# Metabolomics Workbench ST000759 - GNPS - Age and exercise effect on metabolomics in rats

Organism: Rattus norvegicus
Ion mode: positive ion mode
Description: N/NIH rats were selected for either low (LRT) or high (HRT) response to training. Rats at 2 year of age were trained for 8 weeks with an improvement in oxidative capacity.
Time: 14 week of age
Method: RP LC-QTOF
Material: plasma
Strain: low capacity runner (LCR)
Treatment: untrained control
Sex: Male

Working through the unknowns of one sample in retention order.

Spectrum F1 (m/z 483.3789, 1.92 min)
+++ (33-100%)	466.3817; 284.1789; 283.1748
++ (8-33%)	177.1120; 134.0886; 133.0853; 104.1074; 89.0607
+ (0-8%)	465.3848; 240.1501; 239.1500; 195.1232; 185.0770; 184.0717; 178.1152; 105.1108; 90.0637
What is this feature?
By mass alone: 104.1074 C5H14NO+, 89.0607 C4H9O2+. Often a marker: 89.0607 (polyethylene glycol unit); isomers are possible. No confident formula. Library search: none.

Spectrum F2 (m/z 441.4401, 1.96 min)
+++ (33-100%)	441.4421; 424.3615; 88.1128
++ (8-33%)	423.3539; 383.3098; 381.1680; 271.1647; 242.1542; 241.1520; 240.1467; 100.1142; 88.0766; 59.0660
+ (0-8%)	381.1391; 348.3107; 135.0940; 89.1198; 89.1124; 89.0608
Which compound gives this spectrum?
By mass alone: 88.1128 C5H14N+, 88.0766 C4H10NO+. No confident formula. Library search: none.

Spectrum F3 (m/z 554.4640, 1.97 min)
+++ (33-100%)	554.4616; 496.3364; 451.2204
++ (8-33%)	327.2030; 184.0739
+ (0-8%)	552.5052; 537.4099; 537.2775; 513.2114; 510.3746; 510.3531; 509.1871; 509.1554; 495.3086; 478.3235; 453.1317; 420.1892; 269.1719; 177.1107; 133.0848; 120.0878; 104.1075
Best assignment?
Tentative composition C29H64NO8+.

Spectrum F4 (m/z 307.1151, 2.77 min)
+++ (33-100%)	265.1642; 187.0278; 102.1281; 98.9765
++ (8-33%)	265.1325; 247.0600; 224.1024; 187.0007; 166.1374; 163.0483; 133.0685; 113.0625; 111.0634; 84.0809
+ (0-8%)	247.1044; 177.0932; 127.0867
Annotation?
By mass alone: 102.1281 C6H16N+, 84.0809 C5H10N+. Often a marker: 84.0809 (lysine or pipecolate immonium); isomers are possible. No confident formula. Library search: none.

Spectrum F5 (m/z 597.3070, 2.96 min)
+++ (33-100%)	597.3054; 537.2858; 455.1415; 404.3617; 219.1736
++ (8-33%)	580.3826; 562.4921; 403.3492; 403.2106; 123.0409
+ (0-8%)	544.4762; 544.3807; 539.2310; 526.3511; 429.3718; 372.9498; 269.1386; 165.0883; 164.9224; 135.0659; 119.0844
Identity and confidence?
Mass differences fit C2H4O2 to 537.2858. Formula candidates: C29H50NaO9S+ (score 0.08, explains 63%). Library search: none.

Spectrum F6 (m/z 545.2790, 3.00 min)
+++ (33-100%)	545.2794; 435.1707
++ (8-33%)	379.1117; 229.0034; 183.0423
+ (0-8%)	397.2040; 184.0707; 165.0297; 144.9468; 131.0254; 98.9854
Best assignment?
Formula candidates: C32H43NaO4P+ (score 0.09, explains 97%). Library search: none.

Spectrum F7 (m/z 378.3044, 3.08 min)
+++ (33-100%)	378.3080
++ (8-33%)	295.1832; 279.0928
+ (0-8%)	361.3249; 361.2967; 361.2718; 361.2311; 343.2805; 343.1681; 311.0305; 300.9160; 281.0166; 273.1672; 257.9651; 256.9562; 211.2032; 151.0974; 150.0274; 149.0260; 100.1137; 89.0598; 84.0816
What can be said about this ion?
By mass alone: 89.0598 C4H9O2+, 84.0816 C5H10N+. No confident formula. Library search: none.

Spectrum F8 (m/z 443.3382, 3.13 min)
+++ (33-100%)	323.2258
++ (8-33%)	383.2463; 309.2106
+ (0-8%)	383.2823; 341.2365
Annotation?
Formula candidates: C26H43N4O2+ (score 0.15, explains 81%). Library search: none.

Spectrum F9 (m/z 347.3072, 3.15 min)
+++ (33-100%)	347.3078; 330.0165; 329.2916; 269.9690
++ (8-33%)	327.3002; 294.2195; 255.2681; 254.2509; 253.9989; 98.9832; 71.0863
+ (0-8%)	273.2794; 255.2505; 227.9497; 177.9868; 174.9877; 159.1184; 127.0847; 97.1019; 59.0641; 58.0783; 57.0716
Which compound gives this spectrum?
Tentative composition C20H44O2P+.

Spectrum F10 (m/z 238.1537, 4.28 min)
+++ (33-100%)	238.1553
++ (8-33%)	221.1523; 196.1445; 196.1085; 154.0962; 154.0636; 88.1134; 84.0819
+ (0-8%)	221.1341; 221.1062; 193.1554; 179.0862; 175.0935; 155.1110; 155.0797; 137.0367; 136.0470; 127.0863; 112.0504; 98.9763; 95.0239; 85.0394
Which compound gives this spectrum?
Mass differences fit C2H2O to 196.1445. By mass alone: 112.0504 C4H6N3O+, 95.0239 C4H3N2O+, 85.0394 C3H5N2O+, 84.0819 C5H10N+. Often a marker: 84.0819 (lysine or pipecolate immonium); isomers are possible. No confident formula. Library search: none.

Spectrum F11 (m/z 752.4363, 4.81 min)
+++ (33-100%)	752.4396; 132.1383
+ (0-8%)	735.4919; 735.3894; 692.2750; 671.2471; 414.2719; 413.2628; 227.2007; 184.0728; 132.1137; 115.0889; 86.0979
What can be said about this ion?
By mass alone: 132.1383 C7H18NO+. Formula candidates: C43H62NO10+ (score 0.10, explains 71%). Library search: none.

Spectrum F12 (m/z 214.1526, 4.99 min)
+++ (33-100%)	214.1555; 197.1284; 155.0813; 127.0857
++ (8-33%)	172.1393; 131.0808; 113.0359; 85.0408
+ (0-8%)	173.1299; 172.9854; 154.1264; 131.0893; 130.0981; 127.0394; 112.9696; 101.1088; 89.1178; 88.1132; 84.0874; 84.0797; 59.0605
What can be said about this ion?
By mass alone: 131.0808 C5H11N2O2+, 88.1132 C5H14N+. No confident formula. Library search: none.

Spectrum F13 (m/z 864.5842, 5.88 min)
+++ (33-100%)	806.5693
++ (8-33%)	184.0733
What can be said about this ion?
Tentative composition C47H88KNO8P+. This ion alone may not settle the call. Much of the strong signal is not assigned to this ion.

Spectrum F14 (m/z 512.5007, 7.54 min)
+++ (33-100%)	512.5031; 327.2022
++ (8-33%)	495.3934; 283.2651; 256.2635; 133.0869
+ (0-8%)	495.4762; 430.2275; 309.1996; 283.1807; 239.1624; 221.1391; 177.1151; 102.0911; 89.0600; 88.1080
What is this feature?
By mass alone: 133.0869 C6H13O3+, 89.0600 C4H9O2+. Often a marker: 133.0869 (polyethylene glycol unit); isomers are possible. No confident formula. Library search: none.

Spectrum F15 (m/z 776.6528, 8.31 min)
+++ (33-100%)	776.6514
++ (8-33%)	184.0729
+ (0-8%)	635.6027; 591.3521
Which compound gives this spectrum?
Ion C44H91NO7P+, likely [M+H]+ of C44H90NO7P; structure open. Likely class: Glycerophospholipids. Estimated probability 0.84.
Peak assignments: 184.0729 = C5H15NO4P+ | 635.6027 = C41H79O4+ | 776.6514 = precursor
